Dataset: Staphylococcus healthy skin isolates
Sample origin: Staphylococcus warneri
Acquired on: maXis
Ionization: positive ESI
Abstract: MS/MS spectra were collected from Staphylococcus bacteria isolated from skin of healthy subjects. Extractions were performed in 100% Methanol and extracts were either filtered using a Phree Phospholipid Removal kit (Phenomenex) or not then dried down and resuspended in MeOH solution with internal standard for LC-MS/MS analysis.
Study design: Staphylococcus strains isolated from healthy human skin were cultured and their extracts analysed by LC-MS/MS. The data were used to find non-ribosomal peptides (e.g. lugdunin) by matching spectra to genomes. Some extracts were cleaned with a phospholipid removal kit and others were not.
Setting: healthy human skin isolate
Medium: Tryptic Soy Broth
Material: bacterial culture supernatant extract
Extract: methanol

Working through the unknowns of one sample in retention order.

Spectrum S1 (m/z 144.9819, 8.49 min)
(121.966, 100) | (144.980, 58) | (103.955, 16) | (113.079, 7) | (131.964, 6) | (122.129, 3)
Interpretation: Likely inorganic or metal-containing ion.

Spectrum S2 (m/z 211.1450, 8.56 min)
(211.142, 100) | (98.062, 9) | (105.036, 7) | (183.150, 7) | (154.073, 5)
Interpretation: Ion formula probably C11H19N2O2+.

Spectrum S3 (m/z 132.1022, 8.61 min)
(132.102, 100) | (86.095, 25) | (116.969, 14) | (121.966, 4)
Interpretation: Likely formula C6H13NO2 ([M+H]+, ion C6H14NO2+). Likely class: Carboxylic acids and derivatives. This scan alone may not settle the call.
Peak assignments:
86.095: C5H12N+ loss of CH2O2
132.102: C6H14NO2+ precursor
Chance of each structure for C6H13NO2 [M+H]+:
Isoleucine, CCC(C)C(N)C(=O)O: 0.27
Leucine, CC(C)CC(N)C(=O)O: 0.05
other: 0.68

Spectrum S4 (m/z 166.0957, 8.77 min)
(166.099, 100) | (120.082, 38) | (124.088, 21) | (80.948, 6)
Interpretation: Likely formula C8H11N3O ([M+H]+, ion C8H12N3O+).

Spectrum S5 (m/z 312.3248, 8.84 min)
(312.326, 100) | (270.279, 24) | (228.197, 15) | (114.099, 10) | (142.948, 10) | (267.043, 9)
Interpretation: Ion formula probably C20H42NO+.

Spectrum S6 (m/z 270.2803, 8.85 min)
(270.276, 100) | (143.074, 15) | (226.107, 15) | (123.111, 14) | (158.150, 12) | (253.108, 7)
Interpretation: Ion formula probably C17H36NO+. This scan alone may not settle the call.

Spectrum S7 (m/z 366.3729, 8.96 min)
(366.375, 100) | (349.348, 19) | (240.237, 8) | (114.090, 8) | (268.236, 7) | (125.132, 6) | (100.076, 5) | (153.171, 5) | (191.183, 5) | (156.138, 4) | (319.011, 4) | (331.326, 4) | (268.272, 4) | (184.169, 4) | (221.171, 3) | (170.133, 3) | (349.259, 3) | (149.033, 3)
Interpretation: A weak lead: FA 24:1 amide, C24H47NO, [M+H]+.

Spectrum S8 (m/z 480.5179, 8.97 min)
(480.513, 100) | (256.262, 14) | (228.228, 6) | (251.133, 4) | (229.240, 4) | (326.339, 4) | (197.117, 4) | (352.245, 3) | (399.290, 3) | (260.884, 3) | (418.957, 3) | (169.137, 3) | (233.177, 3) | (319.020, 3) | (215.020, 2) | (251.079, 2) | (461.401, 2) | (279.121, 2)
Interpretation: Ion formula probably C32H66NO+. This scan alone may not settle the call.
